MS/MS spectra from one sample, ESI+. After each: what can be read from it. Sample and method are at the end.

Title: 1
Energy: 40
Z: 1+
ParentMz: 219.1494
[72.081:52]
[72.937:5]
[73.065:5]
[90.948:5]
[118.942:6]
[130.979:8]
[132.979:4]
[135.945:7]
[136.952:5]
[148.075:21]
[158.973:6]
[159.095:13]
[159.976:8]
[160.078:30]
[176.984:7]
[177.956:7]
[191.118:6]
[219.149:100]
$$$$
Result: Best ion formula, uncertain: C13H19N2O+. The spectrum may be mixed. It comes off at 3.7 min.

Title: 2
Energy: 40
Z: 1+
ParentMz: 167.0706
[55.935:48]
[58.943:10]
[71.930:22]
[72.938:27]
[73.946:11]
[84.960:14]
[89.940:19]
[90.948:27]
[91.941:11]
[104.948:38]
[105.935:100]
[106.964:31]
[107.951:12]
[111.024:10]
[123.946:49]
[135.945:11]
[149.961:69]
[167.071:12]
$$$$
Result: Best ion formula, uncertain: C9H11O3+. Possibly formed in the source. Much of the strong signal is not assigned to this ion. The spectrum may be mixed. It comes off at 3.7 min.

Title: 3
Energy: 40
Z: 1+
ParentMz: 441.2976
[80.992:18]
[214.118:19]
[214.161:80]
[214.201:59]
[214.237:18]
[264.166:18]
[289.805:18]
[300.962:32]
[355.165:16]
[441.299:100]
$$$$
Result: Composition C26H42NaO4+; not identified further. This ion alone may not settle the call. Much of the strong signal is not assigned to this ion. It comes off at 3.7 min.

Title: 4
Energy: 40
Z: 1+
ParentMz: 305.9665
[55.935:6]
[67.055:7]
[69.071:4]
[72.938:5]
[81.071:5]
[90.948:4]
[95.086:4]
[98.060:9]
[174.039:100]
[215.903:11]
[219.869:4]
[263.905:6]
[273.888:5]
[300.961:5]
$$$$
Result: Small ions: 98.060 C5H8NO+, 67.055 C5H7+. Formula: undetermined. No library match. The spectrum may be mixed. It comes off at 3.7 min.

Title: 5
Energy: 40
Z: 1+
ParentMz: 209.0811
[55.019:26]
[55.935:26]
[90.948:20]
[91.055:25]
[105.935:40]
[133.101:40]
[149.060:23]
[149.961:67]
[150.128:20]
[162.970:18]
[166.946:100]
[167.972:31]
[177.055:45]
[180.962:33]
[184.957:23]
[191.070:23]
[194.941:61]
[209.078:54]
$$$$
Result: Precursor loses CH4O to 177.055. Small ions: 133.101 C10H13+, 91.055 C7H7+, 55.019 C3H3O+. Formula: undetermined. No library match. The spectrum may be mixed. It comes off at 3.7 min.

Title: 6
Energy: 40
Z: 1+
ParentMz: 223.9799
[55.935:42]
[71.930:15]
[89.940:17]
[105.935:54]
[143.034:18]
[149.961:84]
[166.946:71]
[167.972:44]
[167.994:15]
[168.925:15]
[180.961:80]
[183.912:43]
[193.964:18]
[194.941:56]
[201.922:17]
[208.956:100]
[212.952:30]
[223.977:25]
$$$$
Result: Reads as inorganic or metal-containing ion. Estimated probability 0.80. The spectrum may be mixed. It comes off at 3.7 min.

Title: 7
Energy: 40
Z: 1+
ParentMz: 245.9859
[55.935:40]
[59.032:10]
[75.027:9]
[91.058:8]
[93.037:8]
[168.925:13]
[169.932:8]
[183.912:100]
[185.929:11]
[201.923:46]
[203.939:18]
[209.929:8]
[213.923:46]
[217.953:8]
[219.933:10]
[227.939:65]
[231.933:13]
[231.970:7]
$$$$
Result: Reads as inorganic or metal-containing ion. Estimated probability 0.80. The spectrum may be mixed. It comes off at 3.7 min.

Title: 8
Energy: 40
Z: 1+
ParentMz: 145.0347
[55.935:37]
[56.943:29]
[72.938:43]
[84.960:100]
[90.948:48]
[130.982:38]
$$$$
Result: Reads as inorganic or metal-containing ion. Estimated probability 0.80. The spectrum may be mixed. It comes off at 3.7 min.

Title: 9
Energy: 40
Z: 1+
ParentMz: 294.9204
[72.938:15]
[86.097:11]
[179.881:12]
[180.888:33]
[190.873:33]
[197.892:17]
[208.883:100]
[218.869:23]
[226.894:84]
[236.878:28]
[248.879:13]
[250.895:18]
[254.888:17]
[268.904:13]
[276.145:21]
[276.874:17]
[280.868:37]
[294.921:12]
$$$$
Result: Reads as inorganic or metal-containing ion. Estimated probability 0.80. The spectrum may be mixed. It comes off at 3.7 min.

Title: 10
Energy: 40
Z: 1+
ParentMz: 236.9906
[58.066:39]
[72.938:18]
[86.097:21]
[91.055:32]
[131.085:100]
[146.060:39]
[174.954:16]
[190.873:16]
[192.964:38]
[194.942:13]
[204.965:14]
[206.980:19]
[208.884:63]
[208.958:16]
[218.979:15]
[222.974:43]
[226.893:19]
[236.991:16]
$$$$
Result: Formula: undetermined. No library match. The spectrum may be mixed. It comes off at 3.7 min.

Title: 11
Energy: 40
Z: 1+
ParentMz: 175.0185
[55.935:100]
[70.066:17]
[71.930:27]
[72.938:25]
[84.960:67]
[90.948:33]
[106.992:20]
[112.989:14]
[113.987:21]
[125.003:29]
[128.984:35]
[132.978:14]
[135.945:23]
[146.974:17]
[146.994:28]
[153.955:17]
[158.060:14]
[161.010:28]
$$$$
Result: Reads as inorganic or metal-containing ion. Estimated probability 0.80. The spectrum may be mixed. It comes off at 3.7 min.

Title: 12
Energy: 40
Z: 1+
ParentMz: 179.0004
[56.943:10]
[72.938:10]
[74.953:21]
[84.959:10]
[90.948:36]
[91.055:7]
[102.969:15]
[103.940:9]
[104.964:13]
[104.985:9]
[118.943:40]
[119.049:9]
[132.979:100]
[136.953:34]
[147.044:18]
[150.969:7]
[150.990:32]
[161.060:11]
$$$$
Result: Reads as inorganic or metal-containing ion. Estimated probability 0.80. The spectrum may be mixed. It comes off at 3.7 min.

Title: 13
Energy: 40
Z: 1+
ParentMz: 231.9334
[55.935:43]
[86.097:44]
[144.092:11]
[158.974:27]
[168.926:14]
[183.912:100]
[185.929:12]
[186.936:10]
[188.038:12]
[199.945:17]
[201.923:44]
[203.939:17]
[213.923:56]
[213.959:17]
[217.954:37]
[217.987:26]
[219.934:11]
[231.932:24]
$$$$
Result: Reads as inorganic or metal-containing ion. Estimated probability 0.80. The spectrum may be mixed. It comes off at 3.7 min.

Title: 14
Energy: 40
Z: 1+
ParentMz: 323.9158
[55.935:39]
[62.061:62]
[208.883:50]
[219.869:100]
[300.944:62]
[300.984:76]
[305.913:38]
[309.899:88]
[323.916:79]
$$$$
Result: Reads as inorganic or metal-containing ion. Estimated probability 0.65. It comes off at 3.7 min.

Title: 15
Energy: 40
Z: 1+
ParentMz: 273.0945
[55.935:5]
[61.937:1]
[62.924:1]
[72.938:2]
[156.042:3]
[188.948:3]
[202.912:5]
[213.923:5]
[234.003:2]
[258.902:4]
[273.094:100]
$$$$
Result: Reads as inorganic or metal-containing ion. Estimated probability 0.80. It comes off at 3.7 min.

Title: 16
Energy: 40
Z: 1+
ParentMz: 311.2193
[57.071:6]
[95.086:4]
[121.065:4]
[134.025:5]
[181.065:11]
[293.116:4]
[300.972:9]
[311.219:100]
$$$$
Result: Best ion formula, uncertain: C16H32NaO4+. This ion alone may not settle the call. It comes off at 3.8 min.

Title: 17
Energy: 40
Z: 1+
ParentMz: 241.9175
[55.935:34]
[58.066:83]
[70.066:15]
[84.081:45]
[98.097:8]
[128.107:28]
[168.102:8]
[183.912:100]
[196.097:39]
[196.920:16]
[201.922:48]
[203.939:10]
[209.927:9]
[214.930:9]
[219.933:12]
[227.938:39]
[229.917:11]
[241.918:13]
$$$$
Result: Likely iron adduct ion: FeC3H6O7S+. Estimated probability 0.87. The spectrum may be mixed. It comes off at 3.8 min.

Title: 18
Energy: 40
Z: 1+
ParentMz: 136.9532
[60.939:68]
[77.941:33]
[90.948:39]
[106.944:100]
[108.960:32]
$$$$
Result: Reads as inorganic or metal-containing ion. Estimated probability 0.80. It comes off at 3.8 min.

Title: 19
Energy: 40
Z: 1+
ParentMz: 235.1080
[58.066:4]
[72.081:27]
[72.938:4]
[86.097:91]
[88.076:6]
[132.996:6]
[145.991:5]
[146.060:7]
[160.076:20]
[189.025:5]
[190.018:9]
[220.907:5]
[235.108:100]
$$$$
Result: C12H15N2O3+; most likely C12H14N2O3 as [M+H]+. No structure assigned. The spectrum may be mixed. It comes off at 3.8 min.

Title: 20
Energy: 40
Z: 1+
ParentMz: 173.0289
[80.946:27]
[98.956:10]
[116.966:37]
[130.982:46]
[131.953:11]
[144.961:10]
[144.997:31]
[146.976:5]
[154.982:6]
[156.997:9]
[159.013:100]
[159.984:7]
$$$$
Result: Likely magnesium adduct ion: MgC4H6N4ONa+. Estimated probability 0.83. The spectrum may be mixed. It comes off at 3.8 min.

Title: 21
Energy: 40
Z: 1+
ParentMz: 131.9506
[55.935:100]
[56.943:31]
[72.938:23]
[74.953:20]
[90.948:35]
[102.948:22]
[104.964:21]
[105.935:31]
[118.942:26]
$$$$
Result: Reads as inorganic or metal-containing ion. Estimated probability 0.80. The spectrum may be mixed. It comes off at 3.8 min.

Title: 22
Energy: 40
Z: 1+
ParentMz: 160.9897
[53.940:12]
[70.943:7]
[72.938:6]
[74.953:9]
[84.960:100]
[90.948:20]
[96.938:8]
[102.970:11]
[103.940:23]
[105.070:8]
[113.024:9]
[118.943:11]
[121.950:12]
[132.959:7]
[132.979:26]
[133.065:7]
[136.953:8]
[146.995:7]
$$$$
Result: Reads as inorganic or metal-containing ion. Estimated probability 0.80. The spectrum may be mixed. It comes off at 3.8 min.

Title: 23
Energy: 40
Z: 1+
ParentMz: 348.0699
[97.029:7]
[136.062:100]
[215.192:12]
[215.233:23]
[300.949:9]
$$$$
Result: Formula: undetermined. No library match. It comes off at 3.8 min.

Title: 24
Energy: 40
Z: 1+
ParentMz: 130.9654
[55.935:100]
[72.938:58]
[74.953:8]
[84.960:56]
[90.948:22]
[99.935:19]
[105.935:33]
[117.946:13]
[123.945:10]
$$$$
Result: Reads as inorganic or metal-containing ion. Estimated probability 0.80. The spectrum may be mixed. It comes off at 3.8 min.

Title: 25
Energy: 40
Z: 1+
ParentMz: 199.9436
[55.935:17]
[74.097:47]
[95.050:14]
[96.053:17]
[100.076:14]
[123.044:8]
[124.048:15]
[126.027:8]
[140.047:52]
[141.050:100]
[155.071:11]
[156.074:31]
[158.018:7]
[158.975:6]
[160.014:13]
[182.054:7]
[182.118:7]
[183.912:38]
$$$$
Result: Formula: undetermined. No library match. The spectrum may be mixed. It comes off at 3.8 min.

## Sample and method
Organism or sample type: Triticum aestivum
Instrument: Thermo Q Exactive HF-X Orbitrap
Run details: method: positive polarity, C18; material: grain; strain: Zhengmai 7698; extract: 80% methanol; cultivar: ZM7698; sample source: wheat grains
Dataset: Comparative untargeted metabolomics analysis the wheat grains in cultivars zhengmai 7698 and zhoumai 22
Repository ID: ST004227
